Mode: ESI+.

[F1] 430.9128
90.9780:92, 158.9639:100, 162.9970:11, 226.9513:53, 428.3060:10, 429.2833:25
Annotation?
Likely salt cluster ion: C6H6O12Na7+. Observed at 695 s.

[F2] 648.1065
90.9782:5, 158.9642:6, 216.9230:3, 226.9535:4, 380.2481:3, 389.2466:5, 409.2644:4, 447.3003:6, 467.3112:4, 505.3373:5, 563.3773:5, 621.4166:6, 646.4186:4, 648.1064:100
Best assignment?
Likely inorganic or metal-containing ion. A better scan would help confirm this. Observed at 681 s.

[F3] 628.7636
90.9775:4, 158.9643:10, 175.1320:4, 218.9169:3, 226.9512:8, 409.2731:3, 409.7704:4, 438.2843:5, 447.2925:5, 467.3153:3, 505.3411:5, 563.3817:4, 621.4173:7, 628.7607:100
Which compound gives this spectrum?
Likely inorganic or metal-containing ion. A better scan would help confirm this. Observed at 661 s.

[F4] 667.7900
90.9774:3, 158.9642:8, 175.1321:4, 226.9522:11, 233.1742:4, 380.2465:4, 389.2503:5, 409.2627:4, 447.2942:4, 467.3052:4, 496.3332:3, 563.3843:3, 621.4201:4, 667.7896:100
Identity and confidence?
Likely inorganic or metal-containing ion. A better scan would help confirm this. Observed at 697 s.

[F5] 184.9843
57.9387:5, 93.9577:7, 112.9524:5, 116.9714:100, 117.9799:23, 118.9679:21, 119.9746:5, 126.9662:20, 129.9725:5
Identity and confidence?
Likely inorganic or metal-containing ion. Observed at 680 s.

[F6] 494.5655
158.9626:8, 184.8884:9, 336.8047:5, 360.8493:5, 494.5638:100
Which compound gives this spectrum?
Likely inorganic or metal-containing ion. A better scan would help confirm this. Observed at 602 s.

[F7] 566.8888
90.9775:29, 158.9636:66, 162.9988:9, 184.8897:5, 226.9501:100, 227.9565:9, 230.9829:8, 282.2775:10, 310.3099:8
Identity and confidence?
Likely inorganic or metal-containing ion. Observed at 672 s.

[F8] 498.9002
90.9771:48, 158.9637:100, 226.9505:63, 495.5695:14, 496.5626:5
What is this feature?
Likely salt cluster ion: C7H3O10F6Na6+. Observed at 697 s.

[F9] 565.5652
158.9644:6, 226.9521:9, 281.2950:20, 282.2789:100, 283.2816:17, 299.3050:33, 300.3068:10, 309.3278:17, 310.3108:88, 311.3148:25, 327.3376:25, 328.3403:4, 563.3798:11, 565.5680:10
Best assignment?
Main product ions: 310.3108 C20H40NO+, 282.2789 C18H36NO+. [M+H]+ of C36H72N2O2; probably N-[2-(hexadecanoylamino)ethyl]octadecanamide, CCCCCCCCCCCCCCCCCC(=O)NCCNC(=O)CCCCCCCCCCCCCCC or a near isomer. Class: Fatty Acyls. Observed at 618 s.
Ranked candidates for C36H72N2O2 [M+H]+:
- N-[2-(hexadecanoylamino)ethyl]octadecanamide, CCCCCCCCCCCCCCCCCC(=O)NCCNC(=O)CCCCCCCCCCCCCCC: 73%
- something else: 27%

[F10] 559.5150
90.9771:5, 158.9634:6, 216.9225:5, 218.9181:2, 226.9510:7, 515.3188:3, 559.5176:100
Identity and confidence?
Composition C34H68N2NaO2+; not identified further. This ion alone may not settle the call. Observed at 700 s.

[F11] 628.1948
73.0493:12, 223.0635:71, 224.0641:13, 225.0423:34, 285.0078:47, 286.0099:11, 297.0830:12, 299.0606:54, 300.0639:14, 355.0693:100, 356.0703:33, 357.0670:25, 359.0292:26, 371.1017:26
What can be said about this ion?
Likely siloxane background ion. Observed at 554 s.

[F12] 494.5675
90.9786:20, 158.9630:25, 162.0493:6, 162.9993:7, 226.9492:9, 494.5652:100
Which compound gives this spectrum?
Likely inorganic or metal-containing ion. Observed at 669 s.

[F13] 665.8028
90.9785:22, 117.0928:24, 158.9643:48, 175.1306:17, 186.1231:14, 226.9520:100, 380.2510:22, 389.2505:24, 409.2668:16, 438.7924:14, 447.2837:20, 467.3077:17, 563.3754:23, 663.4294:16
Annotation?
Likely inorganic or metal-containing ion. A better scan would help confirm this. Observed at 698 s.

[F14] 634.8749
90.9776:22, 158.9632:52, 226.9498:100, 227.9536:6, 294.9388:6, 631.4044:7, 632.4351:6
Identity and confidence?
Likely inorganic or metal-containing ion. Observed at 685 s.

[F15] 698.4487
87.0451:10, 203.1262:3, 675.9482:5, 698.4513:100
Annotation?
Likely siloxane background ion. A better scan would help confirm this. Observed at 580 s.

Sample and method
Organism: Mus musculus
Mass spectrometer: maXis
Preparation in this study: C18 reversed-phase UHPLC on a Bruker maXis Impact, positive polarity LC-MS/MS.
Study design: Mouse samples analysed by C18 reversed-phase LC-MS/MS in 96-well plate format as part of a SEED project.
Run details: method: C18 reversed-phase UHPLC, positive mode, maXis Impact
Project: SEED - select analysis files
